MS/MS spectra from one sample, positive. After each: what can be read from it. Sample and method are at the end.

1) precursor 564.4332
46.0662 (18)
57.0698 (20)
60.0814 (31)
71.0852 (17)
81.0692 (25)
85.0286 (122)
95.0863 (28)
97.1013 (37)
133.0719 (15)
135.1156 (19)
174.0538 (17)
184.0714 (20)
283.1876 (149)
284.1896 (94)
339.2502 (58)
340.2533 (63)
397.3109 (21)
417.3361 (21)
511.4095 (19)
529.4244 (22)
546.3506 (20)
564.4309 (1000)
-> Low-mass fragments fit 97.1013 C7H13+, 85.0286 C4H5O2+, 81.0692 C6H9+, 71.0852 C5H11+, 60.0814 C3H10N+, 57.0698 C4H9+. Often a marker: 85.0286 (the acylcarnitine marker); isomers are possible.

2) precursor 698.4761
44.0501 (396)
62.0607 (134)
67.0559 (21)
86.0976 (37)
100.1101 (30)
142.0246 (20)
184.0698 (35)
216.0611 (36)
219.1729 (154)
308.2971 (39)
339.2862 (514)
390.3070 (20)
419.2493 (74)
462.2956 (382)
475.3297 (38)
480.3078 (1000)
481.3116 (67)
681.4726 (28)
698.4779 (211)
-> Low-mass fragments fit 62.0607 C2H8NO+, 44.0501 C2H6N+.

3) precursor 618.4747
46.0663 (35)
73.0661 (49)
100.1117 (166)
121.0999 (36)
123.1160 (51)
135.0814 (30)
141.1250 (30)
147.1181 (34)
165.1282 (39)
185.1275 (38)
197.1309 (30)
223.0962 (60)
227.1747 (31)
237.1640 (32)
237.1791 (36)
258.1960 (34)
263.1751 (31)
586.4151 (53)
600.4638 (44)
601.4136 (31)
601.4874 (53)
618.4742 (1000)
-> Losses from the precursor: H2O to 600.4638. Low-mass fragments fit 123.1160 C9H15+, 100.1117 C6H14N+.

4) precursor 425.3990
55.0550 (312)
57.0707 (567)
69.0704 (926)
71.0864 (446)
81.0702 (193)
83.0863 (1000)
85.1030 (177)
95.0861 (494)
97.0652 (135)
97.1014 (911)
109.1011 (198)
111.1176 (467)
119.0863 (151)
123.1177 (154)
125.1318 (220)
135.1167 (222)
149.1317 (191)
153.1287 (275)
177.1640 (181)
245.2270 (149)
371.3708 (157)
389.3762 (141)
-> C27H53O3+; most likely C27H52O3 as [M+H]+. No structure assigned.
Peaks:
- 55.0550: C4H7+
- 57.0707: C4H9+
- 69.0704: C5H9+
- 71.0864: C5H11+
- 81.0702: C6H9+
- 83.0863: C6H11+
- 95.0861: C7H11+
- 97.0652: C6H9O+
- 97.1014: C7H13+
- 109.1011: C8H13+
- 111.1176: C8H15+
- 119.0863: C9H11+
- 125.1318: C9H17+
- 135.1167: C10H15+
- 149.1317: C11H17+
- 177.1640: C13H21+
- 389.3762: C27H49O+ loss of 2 H2O

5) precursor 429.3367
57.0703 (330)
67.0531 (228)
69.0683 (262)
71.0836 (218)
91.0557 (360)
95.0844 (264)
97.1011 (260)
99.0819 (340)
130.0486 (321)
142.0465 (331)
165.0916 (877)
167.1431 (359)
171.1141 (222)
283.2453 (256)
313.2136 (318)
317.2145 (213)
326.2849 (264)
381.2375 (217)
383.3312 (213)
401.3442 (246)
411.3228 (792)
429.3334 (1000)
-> Losses from the precursor: CH2O2 to 383.3312. Low-mass fragments fit 167.1431 C11H19O+, 165.0916 C10H13O2+, 97.1011 C7H13+, 57.0703 C4H9+.

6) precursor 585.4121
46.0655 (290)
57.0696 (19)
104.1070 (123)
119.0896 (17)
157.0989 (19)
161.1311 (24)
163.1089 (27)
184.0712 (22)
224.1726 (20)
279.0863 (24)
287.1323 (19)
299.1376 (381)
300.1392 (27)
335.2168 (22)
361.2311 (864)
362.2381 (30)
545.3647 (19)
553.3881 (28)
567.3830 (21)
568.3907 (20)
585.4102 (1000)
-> Low-mass fragments fit 104.1070 C5H14NO+, 46.0655 C2H8N+.

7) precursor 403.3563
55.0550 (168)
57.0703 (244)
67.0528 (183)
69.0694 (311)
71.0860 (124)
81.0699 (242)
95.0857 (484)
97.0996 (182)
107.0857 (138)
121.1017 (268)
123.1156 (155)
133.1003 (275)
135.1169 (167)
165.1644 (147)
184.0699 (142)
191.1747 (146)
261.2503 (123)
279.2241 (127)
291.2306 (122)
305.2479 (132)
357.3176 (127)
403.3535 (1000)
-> Tentative formulas, best first: C27H47O2+ 0.62. Under C27H47O2+: peaks explained: 305.2479 C20H33O2+, 291.2306 C19H31O2+, 165.1644 C12H21+, 135.1169 C10H15+, 133.1003 C10H13+, 121.1017 C9H13+, 107.0857 C8H11+, 95.0857 C7H11+, 81.0699 C6H9+, 71.0860 C5H11+, 69.0694 C5H9+, 57.0703 C4H9+, 55.0550 C4H7+.

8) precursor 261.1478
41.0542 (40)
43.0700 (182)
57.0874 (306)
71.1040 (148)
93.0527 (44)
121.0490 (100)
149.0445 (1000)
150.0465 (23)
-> Reads as siloxane background ion.

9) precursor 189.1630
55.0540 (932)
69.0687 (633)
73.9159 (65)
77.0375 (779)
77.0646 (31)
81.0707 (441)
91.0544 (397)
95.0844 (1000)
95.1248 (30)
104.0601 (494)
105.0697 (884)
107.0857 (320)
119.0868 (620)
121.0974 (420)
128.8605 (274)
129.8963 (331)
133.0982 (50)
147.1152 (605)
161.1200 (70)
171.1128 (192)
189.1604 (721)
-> The ion at 95.0844 would be the monomer if this is a proton-bound dimer. Low-mass fragments fit 107.0857 C8H11+, 105.0697 C8H9+, 91.0544 C7H7+, 55.0540 C4H7+. Often a marker: 91.0544 (benzyl or tropylium); isomers are possible.

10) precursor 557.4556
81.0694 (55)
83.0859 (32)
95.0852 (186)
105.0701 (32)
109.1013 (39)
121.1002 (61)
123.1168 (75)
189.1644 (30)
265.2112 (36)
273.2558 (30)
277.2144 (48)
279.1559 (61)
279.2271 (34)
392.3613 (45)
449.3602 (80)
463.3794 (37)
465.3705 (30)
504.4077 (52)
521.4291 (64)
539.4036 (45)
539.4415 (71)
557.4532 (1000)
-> Tentative composition C36H61O4+.
Peaks:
- 81.0694: C6H9+
- 83.0859: C6H11+
- 95.0852: C7H11+
- 105.0701: C8H9+
- 109.1013: C8H13+
- 121.1002: C9H13+
- 123.1168: C9H15+
- 189.1644: C14H21+
- 277.2144: C18H29O2+
- 449.3602: C28H49O4+
- 463.3794: C29H51O4+ loss of C7H10
- 557.4532: C36H61O4+ (precursor)

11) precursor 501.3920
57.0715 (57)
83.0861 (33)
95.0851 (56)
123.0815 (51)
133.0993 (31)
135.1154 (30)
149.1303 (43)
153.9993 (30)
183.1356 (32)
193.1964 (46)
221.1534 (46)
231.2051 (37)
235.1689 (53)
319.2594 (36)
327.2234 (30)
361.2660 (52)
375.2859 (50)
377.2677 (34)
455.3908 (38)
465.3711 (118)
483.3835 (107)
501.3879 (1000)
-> Losses from the precursor: H2O to 483.3835, 2 H2O to 465.3711. Low-mass fragments fit 95.0851 C7H11+, 83.0861 C6H11+.

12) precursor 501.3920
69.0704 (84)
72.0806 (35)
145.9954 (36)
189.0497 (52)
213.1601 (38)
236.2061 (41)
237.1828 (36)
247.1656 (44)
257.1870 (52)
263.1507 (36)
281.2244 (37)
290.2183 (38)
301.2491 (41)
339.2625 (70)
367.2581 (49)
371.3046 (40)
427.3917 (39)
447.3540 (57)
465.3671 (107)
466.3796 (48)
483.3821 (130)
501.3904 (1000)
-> Losses from the precursor: H2O to 483.3821, C2H2O3 to 427.3917. Low-mass fragments fit 72.0806 C4H10N+, 69.0704 C5H9+.

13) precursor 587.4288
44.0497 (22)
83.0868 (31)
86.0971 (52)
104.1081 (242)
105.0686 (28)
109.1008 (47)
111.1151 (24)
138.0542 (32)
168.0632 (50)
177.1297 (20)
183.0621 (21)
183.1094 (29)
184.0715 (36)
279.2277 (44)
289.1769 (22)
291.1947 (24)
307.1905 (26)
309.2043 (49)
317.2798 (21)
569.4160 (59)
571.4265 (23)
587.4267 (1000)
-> Low-mass fragments fit 109.1008 C8H13+, 86.0971 C5H12N+, 44.0497 C2H6N+.

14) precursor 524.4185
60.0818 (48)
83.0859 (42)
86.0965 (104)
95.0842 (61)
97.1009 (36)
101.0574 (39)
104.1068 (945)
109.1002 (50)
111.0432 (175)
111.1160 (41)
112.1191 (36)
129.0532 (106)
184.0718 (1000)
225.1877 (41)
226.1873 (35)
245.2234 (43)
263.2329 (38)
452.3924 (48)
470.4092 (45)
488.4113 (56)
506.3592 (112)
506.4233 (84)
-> Low-mass fragments fit 109.1002 C8H13+, 104.1068 C5H14NO+, 86.0965 C5H12N+. Often a marker: 104.1068 (choline); isomers are possible.

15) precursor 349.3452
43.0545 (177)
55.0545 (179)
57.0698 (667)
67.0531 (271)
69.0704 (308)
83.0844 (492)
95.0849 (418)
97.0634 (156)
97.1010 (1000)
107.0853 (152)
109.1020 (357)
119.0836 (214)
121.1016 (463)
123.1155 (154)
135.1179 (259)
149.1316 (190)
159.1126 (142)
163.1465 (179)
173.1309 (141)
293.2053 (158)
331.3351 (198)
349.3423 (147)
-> C24H45O+; most likely C24H46O2 as [M+H-H2O]+. No structure assigned. Likely class: Fatty Acyls.
Peaks:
- 43.0545: C3H7+
- 55.0545: C4H7+
- 57.0698: C4H9+
- 69.0704: C5H9+
- 83.0844: C6H11+
- 95.0849: C7H11+
- 97.1010: C7H13+
- 107.0853: C8H11+
- 121.1016: C9H13+
- 149.1316: C11H17+
- 331.3351: C24H43+ loss of H2O
- 349.3423: C24H45O+ (precursor)

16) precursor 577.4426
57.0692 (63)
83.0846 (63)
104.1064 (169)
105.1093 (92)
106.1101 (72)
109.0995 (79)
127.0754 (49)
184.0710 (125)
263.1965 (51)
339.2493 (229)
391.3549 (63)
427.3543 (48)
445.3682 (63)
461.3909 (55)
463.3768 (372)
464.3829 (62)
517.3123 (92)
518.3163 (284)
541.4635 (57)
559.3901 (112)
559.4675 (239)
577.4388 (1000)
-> Low-mass fragments fit 127.0754 C7H11O2+, 104.1064 C5H14NO+, 83.0846 C6H11+, 57.0692 C4H9+. Often a marker: 104.1064 (choline); isomers are possible.

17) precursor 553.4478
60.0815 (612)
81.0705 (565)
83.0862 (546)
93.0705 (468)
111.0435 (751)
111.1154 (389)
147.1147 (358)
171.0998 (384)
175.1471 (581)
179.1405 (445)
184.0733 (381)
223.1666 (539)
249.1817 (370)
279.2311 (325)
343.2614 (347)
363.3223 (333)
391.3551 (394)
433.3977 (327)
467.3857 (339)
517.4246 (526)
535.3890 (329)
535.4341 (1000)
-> Low-mass fragments fit 93.0705 C7H9+, 83.0862 C6H11+, 81.0705 C6H9+, 60.0815 C3H10N+.

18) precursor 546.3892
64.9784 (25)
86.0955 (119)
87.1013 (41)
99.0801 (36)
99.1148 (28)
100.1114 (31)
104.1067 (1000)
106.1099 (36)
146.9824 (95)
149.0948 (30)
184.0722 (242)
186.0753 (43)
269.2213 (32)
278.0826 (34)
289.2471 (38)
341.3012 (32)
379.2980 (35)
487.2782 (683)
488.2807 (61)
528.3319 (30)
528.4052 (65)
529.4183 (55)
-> [M+Na]+ of C27H58NO6P; a weak lead is Edelfosine, CCCCCCCCCCCCCCCCCCOCC(COP(=O)([O-])OCC[N+](C)(C)C)OC or something close to it.
Peaks:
- 86.0955: C5H12N+
- 104.1067: C5H14NO+
- 146.9824: C2H5NaO4P+
Candidates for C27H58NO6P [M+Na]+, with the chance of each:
- Edelfosine, CCCCCCCCCCCCCCCCCCOCC(COP(=O)([O-])OCC[N+](C)(C)C)OC, p=63%
- none of these, p=37%

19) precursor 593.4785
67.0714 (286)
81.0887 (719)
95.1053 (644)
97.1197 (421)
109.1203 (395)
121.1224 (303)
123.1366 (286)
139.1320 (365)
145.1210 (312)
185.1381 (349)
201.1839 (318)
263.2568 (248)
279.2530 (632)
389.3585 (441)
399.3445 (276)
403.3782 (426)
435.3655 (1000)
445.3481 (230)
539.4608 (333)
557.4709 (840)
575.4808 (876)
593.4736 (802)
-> Tentative composition C36H65O6+. The call may need more than this one scan. Some main peaks are unassigned, so the spectrum may be mixed.

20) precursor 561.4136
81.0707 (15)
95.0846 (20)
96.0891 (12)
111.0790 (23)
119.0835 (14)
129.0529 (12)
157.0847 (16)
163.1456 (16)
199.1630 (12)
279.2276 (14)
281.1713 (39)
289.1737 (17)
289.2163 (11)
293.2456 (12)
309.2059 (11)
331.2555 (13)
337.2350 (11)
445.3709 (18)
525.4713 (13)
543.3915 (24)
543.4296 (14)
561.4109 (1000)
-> Low-mass fragments fit 95.0846 C7H11+.

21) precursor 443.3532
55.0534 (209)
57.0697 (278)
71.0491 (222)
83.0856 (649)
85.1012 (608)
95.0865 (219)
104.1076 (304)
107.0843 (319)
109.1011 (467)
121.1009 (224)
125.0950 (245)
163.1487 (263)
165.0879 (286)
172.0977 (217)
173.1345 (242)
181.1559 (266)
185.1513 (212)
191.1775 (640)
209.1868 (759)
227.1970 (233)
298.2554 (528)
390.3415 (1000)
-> Low-mass fragments fit 163.1487 C12H19+, 121.1009 C9H13+, 109.1011 C8H13+, 104.1076 C5H14NO+, 85.1012 C6H13+, 83.0856 C6H11+, 71.0491 C4H7O+, 57.0697 C4H9+, 55.0534 C4H7+. Often a marker: 104.1076 (choline); isomers are possible.

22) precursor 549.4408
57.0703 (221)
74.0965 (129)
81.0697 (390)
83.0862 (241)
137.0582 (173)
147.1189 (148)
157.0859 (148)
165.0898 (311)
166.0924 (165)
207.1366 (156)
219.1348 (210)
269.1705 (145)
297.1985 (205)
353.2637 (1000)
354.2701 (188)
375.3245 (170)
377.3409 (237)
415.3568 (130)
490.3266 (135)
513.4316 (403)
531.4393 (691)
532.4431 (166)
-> Low-mass fragments fit 157.0859 C8H13O3+, 83.0862 C6H11+, 81.0697 C6H9+, 74.0965 C4H12N+, 57.0703 C4H9+.

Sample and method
Organism: Homo sapiens
Mass spectrometer: 6545 Q-TOF LC/MS
Study: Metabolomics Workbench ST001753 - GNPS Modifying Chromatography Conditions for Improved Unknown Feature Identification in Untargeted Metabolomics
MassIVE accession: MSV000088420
